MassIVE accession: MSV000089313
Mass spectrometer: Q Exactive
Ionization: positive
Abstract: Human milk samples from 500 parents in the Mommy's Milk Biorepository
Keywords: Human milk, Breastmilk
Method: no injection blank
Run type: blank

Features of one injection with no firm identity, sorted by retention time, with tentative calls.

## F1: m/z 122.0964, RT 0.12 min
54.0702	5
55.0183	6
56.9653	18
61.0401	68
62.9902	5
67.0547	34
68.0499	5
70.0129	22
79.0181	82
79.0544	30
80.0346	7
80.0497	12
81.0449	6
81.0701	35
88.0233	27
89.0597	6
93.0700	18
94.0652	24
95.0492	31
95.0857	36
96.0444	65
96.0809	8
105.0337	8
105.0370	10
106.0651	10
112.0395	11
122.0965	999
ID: Tentative composition C8H12N+. Another ion of the same compound would help confirm this.

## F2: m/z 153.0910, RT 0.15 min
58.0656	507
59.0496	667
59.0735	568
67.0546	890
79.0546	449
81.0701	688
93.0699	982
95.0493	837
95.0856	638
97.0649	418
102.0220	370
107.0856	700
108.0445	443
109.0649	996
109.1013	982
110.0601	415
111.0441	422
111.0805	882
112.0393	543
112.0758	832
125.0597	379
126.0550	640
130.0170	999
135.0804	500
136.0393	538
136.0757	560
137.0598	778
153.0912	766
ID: Precursor loses C2H2O to 111.0805, CO2 to 109.1013, CH2O2 to 107.0856, C2H4O2 to 93.0699. Low-mass fragments fit 135.0804 C9H11O+, 125.0597 C7H9O2+, 112.0758 C6H10NO+, 111.0805 C7H11O+, 111.0441 C6H7O2+, 110.0601 C6H8NO+, 109.1013 C8H13+, 109.0649 C7H9O+, 108.0445 C6H6NO+, 107.0856 C8H11+, 97.0649 C6H9O+, 95.0856 C7H11+, 95.0493 C6H7O+, 93.0699 C7H9+, 81.0701 C6H9+, 79.0546 C6H7+, 67.0546 C5H7+, 59.0496 C3H7O+, 58.0656 C3H8N+.

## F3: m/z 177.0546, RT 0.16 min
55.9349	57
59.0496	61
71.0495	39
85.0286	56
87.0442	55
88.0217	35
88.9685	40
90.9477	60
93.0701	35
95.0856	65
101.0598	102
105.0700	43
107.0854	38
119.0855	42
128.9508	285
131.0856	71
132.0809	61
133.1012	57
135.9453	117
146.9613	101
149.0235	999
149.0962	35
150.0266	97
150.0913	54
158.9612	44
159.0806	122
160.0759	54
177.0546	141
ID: Tentative composition C10H9O3+. Possibly formed in the source.
Fragment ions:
- 85.0286 = C4H5O2+ (C6H4O lost)
- 105.0700 = C8H9+ (C2O3 lost)
- 149.0235 = C8H5O3+ (C2H4 lost)
- 177.0546 = C10H9O3+ (precursor)

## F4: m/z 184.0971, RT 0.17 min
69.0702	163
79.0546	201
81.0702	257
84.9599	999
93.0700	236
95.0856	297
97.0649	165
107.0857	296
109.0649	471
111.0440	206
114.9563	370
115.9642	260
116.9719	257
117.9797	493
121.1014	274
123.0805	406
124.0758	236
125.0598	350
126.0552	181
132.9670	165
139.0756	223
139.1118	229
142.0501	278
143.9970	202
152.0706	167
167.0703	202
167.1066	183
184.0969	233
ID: Tentative composition C9H14NO3+.
Fragment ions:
- 69.0702 = C5H9+
- 79.0546 = C6H7+
- 81.0702 = C6H9+
- 93.0700 = C7H9+ (C2H5NO3 lost)
- 95.0856 = C7H11+ (C2H3NO3 lost)
- 97.0649 = C6H9O+ (C3H5NO2 lost)
- 107.0857 = C8H11+ (CH3NO3 lost)
- 109.0649 = C7H9O+ (C2H5NO2 lost)
- 111.0440 = C6H7O2+ (C3H7NO lost)
- 123.0805 = C8H11O+ (CH3NO2 lost)
- 124.0758 = C7H10NO+ (C2H4O2 lost)
- 125.0598 = C7H9O2+ (C2H5NO lost)
- 126.0552 = C6H8NO2+ (C3H6O lost)
- 139.0756 = C8H11O2+ (CH3NO lost)
- 142.0501 = C6H8NO3+ (C3H6 lost)
- 152.0706 = C8H10NO2+ (CH4O lost)
- 167.0703 = C9H11O3+ (NH3 lost)
- 184.0969 = C9H14NO3+ (precursor)

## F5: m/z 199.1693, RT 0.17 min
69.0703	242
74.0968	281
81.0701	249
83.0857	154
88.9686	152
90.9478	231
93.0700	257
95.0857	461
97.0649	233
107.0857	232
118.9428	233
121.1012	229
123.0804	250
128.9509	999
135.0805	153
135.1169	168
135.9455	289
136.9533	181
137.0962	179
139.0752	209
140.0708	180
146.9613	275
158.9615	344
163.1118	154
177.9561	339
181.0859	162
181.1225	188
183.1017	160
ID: C12H23O2+; most likely C12H22O2 as [M+H]+. No structure assigned. Some main peaks are unassigned, so the spectrum may be mixed.

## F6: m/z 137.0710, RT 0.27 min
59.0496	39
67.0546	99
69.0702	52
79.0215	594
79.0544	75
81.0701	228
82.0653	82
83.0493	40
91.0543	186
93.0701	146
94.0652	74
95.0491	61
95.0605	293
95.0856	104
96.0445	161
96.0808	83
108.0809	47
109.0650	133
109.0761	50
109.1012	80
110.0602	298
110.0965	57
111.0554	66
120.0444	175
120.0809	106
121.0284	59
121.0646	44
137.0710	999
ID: The ion is C7H9N2O+.
Fragment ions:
- 59.0496 = C3H7O+ (C4H2N2 lost)
- 67.0546 = C5H7+ (C2H2N2O lost)
- 69.0702 = C5H9+ (C2N2O lost)
- 79.0544 = C6H7+ (CH2N2O lost)
- 81.0701 = C6H9+ (CN2O lost)
- 82.0653 = C5H8N+ (C2HNO lost)
- 83.0493 = C5H7O+ (C2H2N2 lost)
- 94.0652 = C6H8N+ (HNCO lost)
- 95.0491 = C6H7O+ (CH2N2 lost)
- 95.0605 = C5H7N2+ (C2H2O lost)
- 96.0445 = C5H6NO+ (C2H3N lost)
- 109.0761 = C6H9N2+ (CO lost)
- 110.0602 = C6H8NO+ (HCN lost)
- 111.0554 = C5H7N2O+ (C2H2 lost)
- 120.0444 = C7H6NO+ (NH3 lost)
- 137.0710 = C7H9N2O+ (precursor)

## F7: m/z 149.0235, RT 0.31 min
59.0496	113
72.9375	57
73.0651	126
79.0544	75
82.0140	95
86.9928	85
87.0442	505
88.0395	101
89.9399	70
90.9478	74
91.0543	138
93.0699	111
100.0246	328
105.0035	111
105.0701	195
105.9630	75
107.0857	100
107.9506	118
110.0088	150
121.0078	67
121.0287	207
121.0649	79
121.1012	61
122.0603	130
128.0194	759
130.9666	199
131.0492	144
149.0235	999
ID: Tentative composition C8H5O3+. Possibly formed in the source.

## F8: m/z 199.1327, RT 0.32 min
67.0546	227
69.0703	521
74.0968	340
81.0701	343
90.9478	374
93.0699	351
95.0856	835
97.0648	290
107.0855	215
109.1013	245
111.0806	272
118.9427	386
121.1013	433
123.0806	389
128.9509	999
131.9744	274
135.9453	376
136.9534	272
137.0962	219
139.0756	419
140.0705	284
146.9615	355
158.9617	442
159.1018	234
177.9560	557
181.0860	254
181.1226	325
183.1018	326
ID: Tentative composition C11H19O3+.
Fragment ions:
- 67.0546 = C5H7+
- 69.0703 = C5H9+
- 81.0701 = C6H9+
- 93.0699 = C7H9+
- 95.0856 = C7H11+
- 97.0648 = C6H9O+
- 107.0855 = C8H11+ (C3H8O3 lost)
- 109.1013 = C8H13+ (C3H6O3 lost)
- 111.0806 = C7H11O+ (C4H8O2 lost)
- 121.1013 = C9H13+ (C2H6O3 lost)
- 123.0806 = C8H11O+ (C3H8O2 lost)
- 137.0962 = C9H13O+ (C2H6O2 lost)
- 139.0756 = C8H11O2+ (C3H8O lost)
- 159.1018 = C8H15O3+ (C3H4 lost)
- 181.1226 = C11H17O2+ (H2O lost)
- 183.1018 = C10H15O3+ (CH4 lost)

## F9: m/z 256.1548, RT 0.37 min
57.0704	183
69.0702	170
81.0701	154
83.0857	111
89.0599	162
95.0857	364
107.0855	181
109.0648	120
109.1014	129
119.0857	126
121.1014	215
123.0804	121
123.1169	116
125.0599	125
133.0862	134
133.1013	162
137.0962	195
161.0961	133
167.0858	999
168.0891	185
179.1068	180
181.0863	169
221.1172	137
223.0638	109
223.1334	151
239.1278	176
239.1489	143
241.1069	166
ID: Tentative composition C13H22NO4+.
Ranked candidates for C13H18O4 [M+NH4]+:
- CC12CCC3C(C1)C(C(=O)O2)C(=O)OC3(C)C 0.10
- other 0.90
Fragment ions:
- 57.0704 = C4H9+
- 69.0702 = C5H9+
- 81.0701 = C6H9+
- 83.0857 = C6H11+
- 89.0599 = C4H9O2+
- 95.0857 = C7H11+
- 107.0855 = C8H11+
- 109.0648 = C7H9O+
- 109.1014 = C8H13+
- 119.0857 = C9H11+
- 121.1014 = C9H13+
- 123.0804 = C8H11O+
- 123.1169 = C9H15+
- 125.0599 = C7H9O2+
- 133.0862 = C6H13O3+
- 133.1013 = C10H13+
- 137.0962 = C9H13O+
- 161.0961 = C11H13O+ (C2H9NO3 lost)
- 167.0858 = C13H11+ (H11NO4 lost)
- 179.1068 = C11H15O2+ (C2H7NO2 lost)
- 181.0863 = C10H13O3+ (C3H9NO lost)
- 221.1172 = C13H17O3+ (H2O + NH3 lost)
- 239.1278 = C13H19O4+ (NH3 lost)

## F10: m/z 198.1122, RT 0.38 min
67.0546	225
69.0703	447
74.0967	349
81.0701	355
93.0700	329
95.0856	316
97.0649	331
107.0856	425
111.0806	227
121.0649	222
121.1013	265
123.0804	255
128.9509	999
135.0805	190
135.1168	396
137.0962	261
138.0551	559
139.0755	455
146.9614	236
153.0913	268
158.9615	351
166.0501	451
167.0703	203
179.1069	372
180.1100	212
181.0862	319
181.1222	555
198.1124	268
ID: Tentative composition C10H16NO3+.
Fragment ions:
- 67.0546 = C5H7+
- 69.0703 = C5H9+
- 81.0701 = C6H9+
- 93.0700 = C7H9+
- 95.0856 = C7H11+
- 97.0649 = C6H9O+
- 107.0856 = C8H11+ (C2H5NO3 lost)
- 111.0806 = C7H11O+ (C3H5NO2 lost)
- 121.0649 = C8H9O+ (C2H7NO2 lost)
- 121.1013 = C9H13+ (CH3NO3 lost)
- 123.0804 = C8H11O+ (C2H5NO2 lost)
- 135.0805 = C9H11O+ (CH5NO2 lost)
- 137.0962 = C9H13O+ (CH3NO2 lost)
- 139.0755 = C8H11O2+ (C2H5NO lost)
- 153.0913 = C9H13O2+ (CH3NO lost)
- 167.0703 = C9H11O3+ (CH5N lost)
- 181.0862 = C10H13O3+ (NH3 lost)
- 198.1124 = C10H16NO3+ (precursor)

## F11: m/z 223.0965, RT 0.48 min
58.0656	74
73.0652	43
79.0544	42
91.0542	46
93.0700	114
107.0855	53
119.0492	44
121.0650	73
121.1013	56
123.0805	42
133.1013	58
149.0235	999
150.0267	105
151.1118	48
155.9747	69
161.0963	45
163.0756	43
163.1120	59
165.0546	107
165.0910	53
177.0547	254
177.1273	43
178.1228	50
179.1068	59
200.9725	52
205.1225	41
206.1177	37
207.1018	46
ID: [M+H]+ of C12H14O4, probably Diethyl phthalate, CCOC(=O)c1ccccc1C(=O)OCC.
Ranked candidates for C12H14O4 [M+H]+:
- Diethyl phthalate, CCOC(=O)c1ccccc1C(=O)OCC 0.77
- other 0.23
Fragment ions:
- 73.0652 = C4H9O+
- 79.0544 = C6H7+
- 91.0542 = C7H7+
- 93.0700 = C7H9+
- 107.0855 = C8H11+
- 119.0492 = C8H7O+
- 121.0650 = C8H9O+
- 121.1013 = C9H13+
- 123.0805 = C8H11O+
- 133.1013 = C10H13+ (C2H2O4 lost)
- 149.0235 = C8H5O3+ (C4H10O lost)
- 151.1118 = C10H15O+ (C2O3 lost)
- 161.0963 = C11H13O+ (CH2O3 lost)
- 163.0756 = C10H11O2+ (C2H4O2 lost)
- 165.0546 = C9H9O3+ (C3H6O lost)
- 165.0910 = C10H13O2+ (C2H2O2 lost)
- 177.0547 = C10H9O3+ (C2H6O lost)
- 179.1068 = C11H15O2+ (CO2 lost)

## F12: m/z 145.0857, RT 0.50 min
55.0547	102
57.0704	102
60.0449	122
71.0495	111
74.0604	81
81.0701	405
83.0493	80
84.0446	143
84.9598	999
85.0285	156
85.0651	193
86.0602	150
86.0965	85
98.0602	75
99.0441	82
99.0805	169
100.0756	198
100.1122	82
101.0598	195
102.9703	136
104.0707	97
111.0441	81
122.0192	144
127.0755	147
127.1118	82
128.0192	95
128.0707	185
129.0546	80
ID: C7H13O3+; most likely C7H12O3 as [M+H]+. No structure assigned.

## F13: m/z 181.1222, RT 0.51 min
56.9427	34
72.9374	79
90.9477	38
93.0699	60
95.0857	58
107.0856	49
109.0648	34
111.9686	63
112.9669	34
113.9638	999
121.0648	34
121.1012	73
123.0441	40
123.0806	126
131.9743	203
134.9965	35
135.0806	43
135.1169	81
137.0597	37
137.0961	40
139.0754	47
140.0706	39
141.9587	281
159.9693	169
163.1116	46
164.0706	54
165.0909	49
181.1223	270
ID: Tentative composition C11H17O2+. The call may need more than this one scan. Some main peaks are unassigned, so the spectrum may be mixed.

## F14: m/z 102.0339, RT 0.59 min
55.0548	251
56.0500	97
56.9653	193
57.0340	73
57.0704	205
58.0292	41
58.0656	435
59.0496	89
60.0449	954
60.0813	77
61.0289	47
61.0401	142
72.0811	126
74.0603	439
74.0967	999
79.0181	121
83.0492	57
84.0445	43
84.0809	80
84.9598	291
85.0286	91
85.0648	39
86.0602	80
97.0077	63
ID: Not annotated.

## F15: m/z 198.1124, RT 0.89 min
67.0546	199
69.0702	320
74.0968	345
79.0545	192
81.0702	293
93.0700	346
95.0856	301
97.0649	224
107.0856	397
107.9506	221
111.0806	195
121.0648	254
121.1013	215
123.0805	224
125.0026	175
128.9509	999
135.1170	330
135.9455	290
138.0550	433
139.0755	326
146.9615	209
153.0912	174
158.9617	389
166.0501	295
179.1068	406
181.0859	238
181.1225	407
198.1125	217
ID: Tentative composition C10H16NO3+.
Fragment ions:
- 67.0546 = C5H7+
- 69.0702 = C5H9+
- 79.0545 = C6H7+
- 81.0702 = C6H9+
- 93.0700 = C7H9+
- 95.0856 = C7H11+
- 97.0649 = C6H9O+
- 107.0856 = C8H11+ (C2H5NO3 lost)
- 111.0806 = C7H11O+ (C3H5NO2 lost)
- 121.0648 = C8H9O+ (C2H7NO2 lost)
- 121.1013 = C9H13+ (CH3NO3 lost)
- 123.0805 = C8H11O+ (C2H5NO2 lost)
- 139.0755 = C8H11O2+ (C2H5NO lost)
- 153.0912 = C9H13O2+ (CH3NO lost)
- 181.0859 = C10H13O3+ (NH3 lost)
- 198.1125 = C10H16NO3+ (precursor)

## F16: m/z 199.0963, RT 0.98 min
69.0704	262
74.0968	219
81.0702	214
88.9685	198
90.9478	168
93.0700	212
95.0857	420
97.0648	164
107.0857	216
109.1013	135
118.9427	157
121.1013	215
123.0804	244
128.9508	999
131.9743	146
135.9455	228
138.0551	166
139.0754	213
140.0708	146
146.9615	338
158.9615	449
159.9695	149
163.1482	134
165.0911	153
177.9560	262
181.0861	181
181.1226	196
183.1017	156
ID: Tentative composition C10H15O4+. Another ion of the same compound would help confirm this. Some main peaks are unassigned, so the spectrum may be mixed.

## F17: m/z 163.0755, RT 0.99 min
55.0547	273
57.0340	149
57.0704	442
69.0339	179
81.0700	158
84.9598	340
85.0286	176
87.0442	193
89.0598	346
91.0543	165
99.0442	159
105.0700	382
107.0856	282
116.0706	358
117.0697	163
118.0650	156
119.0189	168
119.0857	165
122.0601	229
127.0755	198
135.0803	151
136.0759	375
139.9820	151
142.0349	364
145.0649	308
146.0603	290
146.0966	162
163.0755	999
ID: The ion is C10H11O2+.

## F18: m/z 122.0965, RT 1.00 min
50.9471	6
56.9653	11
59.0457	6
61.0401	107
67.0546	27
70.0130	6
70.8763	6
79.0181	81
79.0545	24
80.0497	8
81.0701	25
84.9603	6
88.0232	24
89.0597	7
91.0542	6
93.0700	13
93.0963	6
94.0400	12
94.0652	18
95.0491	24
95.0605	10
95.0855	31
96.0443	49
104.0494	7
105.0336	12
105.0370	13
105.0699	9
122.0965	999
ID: Tentative composition C8H12N+. The call may need more than this one scan.

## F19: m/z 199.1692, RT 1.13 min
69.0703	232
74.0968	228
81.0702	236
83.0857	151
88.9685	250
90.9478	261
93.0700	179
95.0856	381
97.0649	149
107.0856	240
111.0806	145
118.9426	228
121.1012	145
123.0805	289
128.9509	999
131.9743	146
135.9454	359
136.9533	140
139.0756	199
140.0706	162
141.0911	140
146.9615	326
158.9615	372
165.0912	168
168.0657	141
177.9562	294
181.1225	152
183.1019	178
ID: Tentative composition C12H23O2+. Some main peaks are unassigned, so the spectrum may be mixed.
